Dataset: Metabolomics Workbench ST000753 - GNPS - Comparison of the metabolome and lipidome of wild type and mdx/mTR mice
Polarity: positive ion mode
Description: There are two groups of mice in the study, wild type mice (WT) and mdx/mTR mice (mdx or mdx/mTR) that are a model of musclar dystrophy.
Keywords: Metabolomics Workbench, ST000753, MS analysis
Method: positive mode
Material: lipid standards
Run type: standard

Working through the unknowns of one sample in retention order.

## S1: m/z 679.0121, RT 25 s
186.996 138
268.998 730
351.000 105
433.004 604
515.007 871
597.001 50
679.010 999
Likely salt cluster ion: C16H24O16Na9+. Estimated probability 0.87.

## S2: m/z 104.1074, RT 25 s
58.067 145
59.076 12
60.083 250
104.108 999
Best ion formula, uncertain: C5H14NO+. May be an in-source fragment.

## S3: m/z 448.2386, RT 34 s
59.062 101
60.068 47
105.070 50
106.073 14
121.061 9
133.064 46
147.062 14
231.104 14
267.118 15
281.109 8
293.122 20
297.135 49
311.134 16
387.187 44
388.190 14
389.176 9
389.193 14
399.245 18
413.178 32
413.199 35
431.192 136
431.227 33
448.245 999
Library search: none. Formula: undetermined. Precursor loses H2O + NH3 to 413.199. Fragments with one fitting formula: 59.062 C2H7N2+.

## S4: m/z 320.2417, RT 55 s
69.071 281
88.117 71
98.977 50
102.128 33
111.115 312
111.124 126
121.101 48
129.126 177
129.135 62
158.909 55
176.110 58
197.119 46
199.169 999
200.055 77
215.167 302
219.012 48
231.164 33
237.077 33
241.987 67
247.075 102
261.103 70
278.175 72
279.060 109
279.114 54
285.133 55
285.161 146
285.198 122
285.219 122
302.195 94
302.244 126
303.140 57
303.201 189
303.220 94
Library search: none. Tentative formulas, best first: C16H34NO5+ (score 0.23, explains 44%). Fragments with one fitting formula: 111.115 C8H15+, 69.071 C5H9+.

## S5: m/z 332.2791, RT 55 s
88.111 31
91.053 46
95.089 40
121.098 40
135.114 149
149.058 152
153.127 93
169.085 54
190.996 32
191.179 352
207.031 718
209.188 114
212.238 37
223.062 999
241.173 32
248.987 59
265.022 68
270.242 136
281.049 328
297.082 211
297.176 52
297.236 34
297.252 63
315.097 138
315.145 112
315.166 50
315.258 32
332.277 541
Reads as metal adduct ion. Estimated probability 0.95.

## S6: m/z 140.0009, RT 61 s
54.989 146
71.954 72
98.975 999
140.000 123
Reads as inorganic or metal-containing ion. Estimated probability 0.80.

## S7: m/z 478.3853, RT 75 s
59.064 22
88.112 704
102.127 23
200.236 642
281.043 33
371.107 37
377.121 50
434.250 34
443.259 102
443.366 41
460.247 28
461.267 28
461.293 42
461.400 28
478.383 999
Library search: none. Tentative formulas, best first: C29H52NO4+ (score 0.09, explains 40%). Fragments with one fitting formula: 88.112 C5H14N+.

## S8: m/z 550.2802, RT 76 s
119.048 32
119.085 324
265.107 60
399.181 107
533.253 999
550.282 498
Best ion formula, uncertain: C32H40NO7+. Estimated probability 0.58.

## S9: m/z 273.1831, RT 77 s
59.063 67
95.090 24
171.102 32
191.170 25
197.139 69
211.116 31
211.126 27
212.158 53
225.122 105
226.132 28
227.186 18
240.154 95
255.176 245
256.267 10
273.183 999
Tentatively Galaxolidone, CC1COC(=O)c2cc3c(cc21)C(C)(C)C(C)C3(C)C (C18H24O2, [M+H]+).

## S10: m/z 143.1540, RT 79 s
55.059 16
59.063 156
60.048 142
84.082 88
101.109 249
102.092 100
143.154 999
Main product ions: 101.109 C5H13N2+, 84.082 C5H10N+. C8H19N2+; most likely C8H18N2 as [M+H]+. No structure assigned.

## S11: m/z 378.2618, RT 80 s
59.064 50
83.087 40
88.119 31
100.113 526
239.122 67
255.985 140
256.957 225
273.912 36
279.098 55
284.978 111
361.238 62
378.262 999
Best ion formula, uncertain: C22H36NO4+. This scan alone may not settle the call.

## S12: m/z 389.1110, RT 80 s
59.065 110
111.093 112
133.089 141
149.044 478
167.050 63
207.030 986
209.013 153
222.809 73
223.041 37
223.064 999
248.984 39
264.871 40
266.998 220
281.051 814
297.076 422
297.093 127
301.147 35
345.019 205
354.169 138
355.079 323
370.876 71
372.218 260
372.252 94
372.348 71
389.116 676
Reads as siloxane background ion. Estimated probability 0.95.

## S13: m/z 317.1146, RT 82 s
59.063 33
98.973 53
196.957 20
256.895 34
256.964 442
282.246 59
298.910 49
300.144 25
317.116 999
Ion formula C16H22KO4+; adduct and structure open. This ion alone may not settle the call.

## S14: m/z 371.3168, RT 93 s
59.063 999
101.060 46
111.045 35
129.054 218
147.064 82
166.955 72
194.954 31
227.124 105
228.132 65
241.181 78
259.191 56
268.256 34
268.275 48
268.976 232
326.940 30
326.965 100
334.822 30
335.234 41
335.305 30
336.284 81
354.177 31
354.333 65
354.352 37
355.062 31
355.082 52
Best ion formula, uncertain: C22H43O4+. This spectrum alone may not be enough to confirm it.

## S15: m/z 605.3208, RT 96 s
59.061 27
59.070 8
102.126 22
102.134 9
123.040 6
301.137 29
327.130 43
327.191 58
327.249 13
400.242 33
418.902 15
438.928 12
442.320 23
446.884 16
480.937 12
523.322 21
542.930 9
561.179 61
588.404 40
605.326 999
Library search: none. Formula: undetermined. Fragments with one fitting formula: 102.126 C6H16N+, 59.061 C2H7N2+.

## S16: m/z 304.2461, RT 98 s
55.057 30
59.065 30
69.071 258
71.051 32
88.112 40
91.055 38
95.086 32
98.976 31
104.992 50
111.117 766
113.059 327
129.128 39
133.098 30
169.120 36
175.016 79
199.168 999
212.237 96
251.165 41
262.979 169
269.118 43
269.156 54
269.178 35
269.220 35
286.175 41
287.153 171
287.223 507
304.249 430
Likely 2,2,4-Trimethyl-1,3-pentadienol diisobutyrate, CC(C)C(=O)OCC(C)(C)C(OC(=O)C(C)C)C(C)C (C16H30O4, [M+NH4]+). Class: Carboxylic acids and derivatives. Estimated probability 0.85.
Structure candidates for C16H30O4 [M+NH4]+, most likely first: 2,2,4-Trimethyl-1,3-pentadienol diisobutyrate, CC(C)C(=O)OCC(C)(C)C(OC(=O)C(C)C)C(C)C (0.85); something else (0.15)
